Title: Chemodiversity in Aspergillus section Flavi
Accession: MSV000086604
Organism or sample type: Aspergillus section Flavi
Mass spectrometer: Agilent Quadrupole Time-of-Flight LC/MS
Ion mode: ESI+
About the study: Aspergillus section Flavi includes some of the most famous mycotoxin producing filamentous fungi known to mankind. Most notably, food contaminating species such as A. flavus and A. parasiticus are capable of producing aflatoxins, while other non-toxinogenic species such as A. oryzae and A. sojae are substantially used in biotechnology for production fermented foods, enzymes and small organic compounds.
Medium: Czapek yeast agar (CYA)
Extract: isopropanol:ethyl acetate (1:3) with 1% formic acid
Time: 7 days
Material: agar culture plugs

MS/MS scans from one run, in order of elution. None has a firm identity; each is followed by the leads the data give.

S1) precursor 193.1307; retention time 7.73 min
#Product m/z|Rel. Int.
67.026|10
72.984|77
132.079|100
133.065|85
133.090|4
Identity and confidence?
Composition C9H18N2NaO+; not identified further. Another ion of the same compound would help confirm this. Some main peaks are unassigned, so the spectrum may be mixed.

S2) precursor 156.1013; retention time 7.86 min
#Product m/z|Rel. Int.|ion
55.054|17|C4H7+
73.076|5|
83.085|13|C6H11+
86.096|100|C5H12N+
Annotation?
Likely formula C8H13NO2 ([M+H]+, ion C8H14NO2+).
Candidates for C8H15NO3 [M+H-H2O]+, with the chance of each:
- 0.10 N-acetyl-l-leucine, CC(=O)NC(CC(C)C)C(=O)O
- 0.90 something else

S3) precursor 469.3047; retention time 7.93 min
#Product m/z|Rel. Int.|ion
67.054|12|C5H7+
129.068|8|
147.081|13|C10H11O+
161.107|100|C10H13N2+
161.148|7|
163.110|7|
173.130|11|
179.105|9|
209.126|12|
227.144|10|
237.165|8|
273.185|69|C18H25O2+
291.196|13|C18H27O3+
375.183|8|
What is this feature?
Tentative composition C28H41N2O4+.

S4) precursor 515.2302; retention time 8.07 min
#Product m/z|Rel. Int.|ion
129.113|11|C5H13N4+
156.101|70|C8H14NO2+
158.021|100|C7H5NNaO2+
194.190|5|C13H24N+
343.144|32|C17H24N2NaO2S+
397.441|7|
442.208|30|
460.338|12|
What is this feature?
Tentative composition C24H36N4NaO5S+. Another ion of the same compound would help confirm this.

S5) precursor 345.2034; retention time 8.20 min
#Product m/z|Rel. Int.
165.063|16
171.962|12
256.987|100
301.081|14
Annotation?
Tentative composition C19H30NaO4+. Another ion of the same compound would help confirm this. Some main peaks are unassigned, so the spectrum may be mixed.

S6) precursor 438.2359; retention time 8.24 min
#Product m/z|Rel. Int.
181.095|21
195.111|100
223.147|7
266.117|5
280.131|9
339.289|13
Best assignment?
Ranked ion formulas (unconfirmed): C23H33N3NaO4+, score 0.19.

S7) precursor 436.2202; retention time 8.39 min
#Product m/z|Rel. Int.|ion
183.112|2|C9H15N2O2+
195.110|5|C8H16N2NaO2+
205.095|5|C9H14N2NaO2+
236.102|2|C11H14N3O3+
264.098|5|C15H15NNaO2+
281.127|33|
290.103|3|
376.200|6|C23H26N3O2+
418.210|15|C23H29N3NaO3+
436.220|100|C23H31N3NaO4+ (precursor)
Best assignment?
Tentative composition C23H31N3NaO4+.

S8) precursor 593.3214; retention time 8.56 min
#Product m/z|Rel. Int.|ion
100.113|54|C6H14N+
144.102|11|C7H14NO2+
146.117|100|C7H16NO2+
168.082|11|
182.095|10|C13H12N+
184.075|17|C12H10NO+
189.087|13|C7H13N2O4+
220.108|10|
278.078|11|C14H14O6+•
312.140|14|
330.149|10|C22H20NO2+
340.131|13|C20H20O5+•
354.151|13|
372.159|66|C24H22NO3+
374.177|12|
390.169|11|C24H24NO4+
414.207|19|C27H28NO3+
430.201|99|C27H28NO4+
499.256|11|C28H37NO7+•
517.270|100|C31H37N2O5+
575.316|11|
593.316|13|C34H45N2O7+ (precursor)
Best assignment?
Tentative composition C34H45N2O7+. Likely class: Naphthopyrans.

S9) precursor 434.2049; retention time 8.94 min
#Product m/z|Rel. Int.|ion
156.102|4|C8H14NO2+
195.109|3|C8H16N2NaO2+
196.094|10|C8H15NNaO3+
261.100|19|C15H14N2NaO+
261.967|2|
279.110|50|C15H16N2NaO2+
280.094|5|C15H15NNaO3+
321.123|3|
374.184|7|C21H25N3NaO2+
416.189|3|
434.205|100|C23H29N3NaO4+ (precursor)
What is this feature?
Tentative composition C23H29N3NaO4+.

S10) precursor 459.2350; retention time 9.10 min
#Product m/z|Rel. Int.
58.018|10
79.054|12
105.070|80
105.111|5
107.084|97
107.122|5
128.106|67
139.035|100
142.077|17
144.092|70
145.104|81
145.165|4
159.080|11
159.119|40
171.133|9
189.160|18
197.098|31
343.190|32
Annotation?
Fragments with one fitting formula: 105.070 C8H9+, 79.054 C6H7+.

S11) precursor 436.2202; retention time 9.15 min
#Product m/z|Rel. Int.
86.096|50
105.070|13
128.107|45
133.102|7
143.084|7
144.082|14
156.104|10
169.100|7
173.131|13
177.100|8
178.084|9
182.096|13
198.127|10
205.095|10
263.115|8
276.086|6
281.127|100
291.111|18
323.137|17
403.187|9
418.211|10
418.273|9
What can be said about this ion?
Fragments with one fitting formula: 105.070 C8H9+, 86.096 C5H12N+. Possible markers: 86.096 (leucine or isoleucine immonium).

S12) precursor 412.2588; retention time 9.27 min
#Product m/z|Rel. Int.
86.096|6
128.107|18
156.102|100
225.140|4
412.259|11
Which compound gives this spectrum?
Ranked ion formulas (unconfirmed): C24H34N3O3+, score 0.84. If right, neutral C24H33N3O3, [M+H]+. Assuming C24H34N3O3+: main product ions: 156.102 C8H14NO2+, 128.107 C7H14NO+, 86.096 C5H12N+.

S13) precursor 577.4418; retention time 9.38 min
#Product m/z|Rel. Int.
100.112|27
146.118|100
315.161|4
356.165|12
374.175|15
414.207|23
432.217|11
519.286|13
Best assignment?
Fragments with one fitting formula: 146.118 C7H16NO2+, 100.112 C6H14N+.

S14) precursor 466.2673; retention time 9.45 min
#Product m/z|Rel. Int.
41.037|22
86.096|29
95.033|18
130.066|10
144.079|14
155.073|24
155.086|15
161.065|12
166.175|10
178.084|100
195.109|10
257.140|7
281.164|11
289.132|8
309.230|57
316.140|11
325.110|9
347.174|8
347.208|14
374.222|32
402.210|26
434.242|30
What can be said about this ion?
Mass differences fit CH4O to 434.242. Fragments with one fitting formula: 86.096 C5H12N+. Possible markers: 86.096 (leucine or isoleucine immonium).

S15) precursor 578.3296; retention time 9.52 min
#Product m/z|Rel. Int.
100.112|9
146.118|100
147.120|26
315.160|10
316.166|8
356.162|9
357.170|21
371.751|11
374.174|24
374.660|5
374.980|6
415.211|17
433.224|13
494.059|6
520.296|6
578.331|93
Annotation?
Likely formula C34H44N2O6 ([M+H]+, ion C34H45N2O6+). The selected precursor is its M+1 isotope peak.
